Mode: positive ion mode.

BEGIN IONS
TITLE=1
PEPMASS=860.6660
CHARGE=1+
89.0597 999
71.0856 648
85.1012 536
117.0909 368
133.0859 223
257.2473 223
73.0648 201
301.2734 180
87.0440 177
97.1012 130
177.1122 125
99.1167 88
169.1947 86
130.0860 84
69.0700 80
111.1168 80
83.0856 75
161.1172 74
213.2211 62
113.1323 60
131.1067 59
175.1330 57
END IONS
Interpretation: [M+NH4]+ of C44H90O14; a weak lead is CCCCCCCCCCCCCCCCCCOCCOCCOCCOCCOCCOCCOCCOCCOCCOCCOCCOCCOCCO or something close to it. Likely class: Organooxygen compounds. Estimated probability 0.51. RT 520 s.
Fragment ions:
69.0700 C5H9+
71.0856 C5H11+
73.0648 C4H9O+
83.0856 C6H11+
85.1012 C6H13+
87.0440 C4H7O2+
89.0597 C4H9O2+
97.1012 C7H13+
99.1167 C7H15+
111.1168 C8H15+
113.1323 C8H17+
117.0909 C6H13O2+
131.1067 C7H15O2+
133.0859 C6H13O3+
161.1172 C8H17O3+
169.1947 C12H25+
175.1330 C9H19O3+
177.1122 C8H17O4+
213.2211 C14H29O+
257.2473 C16H33O2+
301.2734 C18H37O3+

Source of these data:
Source given for the study: built environment
MS platform: Q Exactive
This injection: surface location: buildingMap; extract: 50% ethanol; material: plastic surface swab; method: C18 positive ESI Q Exactive Plus; setting: research building
Dataset: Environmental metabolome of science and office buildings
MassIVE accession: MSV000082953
